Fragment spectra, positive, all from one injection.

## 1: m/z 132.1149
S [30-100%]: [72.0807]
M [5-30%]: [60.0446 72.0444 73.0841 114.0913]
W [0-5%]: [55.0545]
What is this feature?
Small ions: 72.0807 C4H10N+, 72.0444 C3H6NO+, 60.0446 C2H6NO+. No formula scored well. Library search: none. Observed at 938 s.

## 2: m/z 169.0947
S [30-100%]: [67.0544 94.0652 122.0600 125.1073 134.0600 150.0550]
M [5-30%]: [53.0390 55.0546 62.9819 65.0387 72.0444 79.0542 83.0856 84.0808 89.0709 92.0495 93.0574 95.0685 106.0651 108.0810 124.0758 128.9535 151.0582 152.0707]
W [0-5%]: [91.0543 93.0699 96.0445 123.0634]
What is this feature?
Small ions: 89.0709 C3H9N2O+, 84.0808 C5H10N+, 72.0444 C3H6NO+, 55.0546 C4H7+. No formula scored well. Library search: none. Observed at 940 s.

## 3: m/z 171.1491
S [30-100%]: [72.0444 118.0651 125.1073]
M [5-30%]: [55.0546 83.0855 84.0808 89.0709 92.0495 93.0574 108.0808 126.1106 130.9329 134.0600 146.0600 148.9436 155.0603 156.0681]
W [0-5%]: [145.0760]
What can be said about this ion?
Ion C9H19N2O+, likely [M+H]+ of C9H18N2O; structure open. Estimated probability 0.88. Observed at 941 s.
Assigned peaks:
55.0546 = C4H7+
72.0444 = C3H6NO+
83.0855 = C6H11+
84.0808 = C5H10N+
89.0709 = C3H9N2O+
92.0495 = C6H6N+
93.0574 = C6H7N+•
108.0808 = C7H10N+
125.1073 = C7H13N2+

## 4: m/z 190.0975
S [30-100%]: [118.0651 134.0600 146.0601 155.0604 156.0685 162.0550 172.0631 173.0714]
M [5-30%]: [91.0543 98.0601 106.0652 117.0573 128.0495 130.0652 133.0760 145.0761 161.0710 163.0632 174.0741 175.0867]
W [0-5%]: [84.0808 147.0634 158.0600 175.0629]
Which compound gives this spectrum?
Tentative composition C10H12N3O+. Estimated probability 0.89. Observed at 949 s.
Assigned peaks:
91.0543 = C7H7+
98.0601 = C5H8NO+
106.0652 = C7H8N+
118.0651 = C8H8N+
128.0495 = C9H6N+
130.0652 = C9H8N+
133.0760 = C8H9N2+
134.0600 = C8H8NO+
145.0761 = C9H9N2+
146.0601 = C9H8NO+
155.0604 = C10H7N2+
156.0685 = C10H8N2+•
161.0710 = C9H9N2O+
172.0631 = C10H8N2O+•
173.0714 = C10H9N2O+

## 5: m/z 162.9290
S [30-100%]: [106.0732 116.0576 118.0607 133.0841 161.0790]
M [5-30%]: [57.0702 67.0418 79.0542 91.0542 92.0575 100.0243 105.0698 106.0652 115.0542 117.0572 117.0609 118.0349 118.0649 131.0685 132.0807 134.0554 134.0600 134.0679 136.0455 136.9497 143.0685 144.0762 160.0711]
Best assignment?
No formula scored well. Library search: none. Observed at 951 s.

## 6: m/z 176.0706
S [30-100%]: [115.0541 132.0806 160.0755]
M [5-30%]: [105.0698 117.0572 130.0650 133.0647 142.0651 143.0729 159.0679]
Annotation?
The ion is C10H10NO2+. Estimated probability 0.99. Observed at 961 s.
Assigned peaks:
105.0698 = C8H9+
115.0541 = C9H7+
117.0572 = C8H7N+•
130.0650 = C9H8N+
132.0806 = C9H10N+
133.0647 = C9H9O+

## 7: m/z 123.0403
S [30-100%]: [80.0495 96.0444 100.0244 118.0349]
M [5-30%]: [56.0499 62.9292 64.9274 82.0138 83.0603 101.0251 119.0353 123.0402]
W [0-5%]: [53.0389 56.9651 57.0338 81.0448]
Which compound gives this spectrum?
Small ions: 56.0499 C3H6N+. No formula scored well. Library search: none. Observed at 963 s.

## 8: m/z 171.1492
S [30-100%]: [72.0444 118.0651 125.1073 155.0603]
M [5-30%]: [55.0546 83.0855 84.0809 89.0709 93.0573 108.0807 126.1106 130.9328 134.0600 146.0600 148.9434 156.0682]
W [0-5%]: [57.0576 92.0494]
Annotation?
Ion C9H19N2O+, likely [M+H]+ of C9H18N2O; structure open. Estimated probability 0.88. Observed at 964 s.
Assigned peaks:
55.0546 = C4H7+
72.0444 = C3H6NO+
83.0855 = C6H11+
84.0809 = C5H10N+
89.0709 = C3H9N2O+
92.0494 = C6H6N+
93.0573 = C6H7N+•
108.0807 = C7H10N+
125.1073 = C7H13N2+

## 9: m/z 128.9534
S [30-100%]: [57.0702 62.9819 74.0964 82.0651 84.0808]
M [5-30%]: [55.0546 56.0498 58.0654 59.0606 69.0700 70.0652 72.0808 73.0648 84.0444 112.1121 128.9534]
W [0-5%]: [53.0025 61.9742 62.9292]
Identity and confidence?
No formula scored well. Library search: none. Observed at 971 s.

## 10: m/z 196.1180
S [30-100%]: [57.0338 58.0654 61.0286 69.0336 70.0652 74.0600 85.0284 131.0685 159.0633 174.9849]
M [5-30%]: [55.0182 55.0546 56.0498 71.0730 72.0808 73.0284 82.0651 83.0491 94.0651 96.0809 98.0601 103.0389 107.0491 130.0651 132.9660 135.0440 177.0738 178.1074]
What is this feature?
Tentatively meglumine, CNCC(O)C(O)C(O)C(O)CO (C7H17NO5, [M+H]+). Estimated probability 0.54. Observed at 976 s.
Structure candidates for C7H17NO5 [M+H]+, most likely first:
meglumine, CNCC(O)C(O)C(O)C(O)CO: 54%
6-(methylamino)hexane-1,2,3,4,6-pentol, CNC(O)CC(O)C(O)C(O)CO: 4%
other: 42%
Assigned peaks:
55.0182 = C3H3O+
55.0546 = C4H7+
56.0498 = C3H6N+
57.0338 = C3H5O+
58.0654 = C3H8N+
61.0286 = C2H5O2+
69.0336 = C4H5O+
70.0652 = C4H8N+
72.0808 = C4H10N+
73.0284 = C3H5O2+
74.0600 = C3H8NO+
82.0651 = C5H8N+
83.0491 = C5H7O+
85.0284 = C4H5O2+
94.0651 = C6H8N+
96.0809 = C6H10N+
98.0601 = C5H8NO+
103.0389 = C4H7O3+
107.0491 = C7H7O+
178.1074 = C7H16NO4+

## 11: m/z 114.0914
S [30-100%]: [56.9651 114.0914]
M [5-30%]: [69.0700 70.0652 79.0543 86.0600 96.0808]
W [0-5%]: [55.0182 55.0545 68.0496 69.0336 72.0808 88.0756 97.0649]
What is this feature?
The ion is C6H12NO+. Estimated probability 1.00. Observed at 980 s.
Structure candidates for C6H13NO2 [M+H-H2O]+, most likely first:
Aminocaproic acid, NCCCCCC(=O)O: 12%
5-amino-3-methylpentanoic acid, CC(CCN)CC(=O)O: 3%
other: 85%
Assigned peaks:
55.0182 = C3H3O+
55.0545 = C4H7+
68.0496 = C4H6N+
69.0336 = C4H5O+
69.0700 = C5H9+
70.0652 = C4H8N+
72.0808 = C4H10N+
79.0543 = C6H7+
86.0600 = C4H8NO+
88.0756 = C4H10NO+
96.0808 = C6H10N+
97.0649 = C6H9O+
114.0914 = C6H12NO+ (precursor)

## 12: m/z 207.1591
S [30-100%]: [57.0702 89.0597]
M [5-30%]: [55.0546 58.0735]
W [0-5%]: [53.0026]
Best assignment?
Tentatively Triethylene glycol monobutyl ether, CCCCOCCOCCOCCO (C10H22O4, [M+H]+). Likely class: Organooxygen compounds. Estimated probability 0.58. Observed at 984 s.
Structure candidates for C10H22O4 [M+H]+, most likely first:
Triethylene glycol monobutyl ether, CCCCOCCOCCOCCO: 58%
other: 42%
Assigned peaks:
53.0026 = C3HO+
55.0546 = C4H7+
57.0702 = C4H9+
89.0597 = C4H9O2+

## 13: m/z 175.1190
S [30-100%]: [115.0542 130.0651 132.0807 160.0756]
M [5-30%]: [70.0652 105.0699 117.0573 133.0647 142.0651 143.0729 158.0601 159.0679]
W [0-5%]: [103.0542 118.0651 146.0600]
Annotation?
Small ions: 70.0652 C4H8N+. Possible markers: 70.0652 (proline immonium). No formula scored well. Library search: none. Observed at 985 s.

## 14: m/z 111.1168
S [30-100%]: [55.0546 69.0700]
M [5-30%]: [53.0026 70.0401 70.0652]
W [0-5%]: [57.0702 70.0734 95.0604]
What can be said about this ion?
Neutral losses: C3H6 to 69.0700, C4H8 to 55.0546. Small ions: 69.0700 C5H9+, 55.0546 C4H7+. No formula scored well. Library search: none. Observed at 992 s.

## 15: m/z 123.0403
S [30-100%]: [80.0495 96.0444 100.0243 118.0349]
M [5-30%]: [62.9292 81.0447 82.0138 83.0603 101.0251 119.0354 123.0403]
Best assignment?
No formula scored well. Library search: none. Observed at 997 s.

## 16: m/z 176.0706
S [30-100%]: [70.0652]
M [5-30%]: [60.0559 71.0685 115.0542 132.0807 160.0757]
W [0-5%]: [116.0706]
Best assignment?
Tentative composition C10H10NO2+. Observed at 1005 s.

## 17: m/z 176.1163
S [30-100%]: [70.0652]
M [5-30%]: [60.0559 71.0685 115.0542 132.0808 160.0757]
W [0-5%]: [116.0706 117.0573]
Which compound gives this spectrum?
Small ions: 132.0808 C9H10N+, 115.0542 C9H7+, 70.0652 C4H8N+. Possible markers: 70.0652 (proline immonium). No formula scored well. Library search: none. Observed at 1007 s.

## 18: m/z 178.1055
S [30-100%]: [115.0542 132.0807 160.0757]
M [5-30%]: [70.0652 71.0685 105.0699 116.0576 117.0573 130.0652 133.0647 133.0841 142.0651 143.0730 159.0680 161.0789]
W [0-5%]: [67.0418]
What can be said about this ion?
Small ions: 70.0652 C4H8N+. No formula scored well. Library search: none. Observed at 1008 s.

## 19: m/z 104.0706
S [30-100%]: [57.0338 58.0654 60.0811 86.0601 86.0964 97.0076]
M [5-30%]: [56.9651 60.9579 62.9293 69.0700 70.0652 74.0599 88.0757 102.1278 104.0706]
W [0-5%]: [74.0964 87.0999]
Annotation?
Ion C4H10NO2+, likely [M+H]+ of C4H9NO2; structure open. Observed at 1010 s.

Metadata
Sample origin: Escherichia coli
Acquired on: Exactive (Thermo Scientific)
Preparation in this study: Extraction with chloroform:methanol:water (1:3:1) for HILIC (ZIC-pHILIC) or 2:1 chloroform:methanol for lipids (C30 reverse phase); UltiMate 3000 RSLC coupled to Exactive Orbitrap.
Title: MetaboLights MTBLS464 - GNPS Untargeted Metabolomics To Ascertain Antibiotic Modes of Action
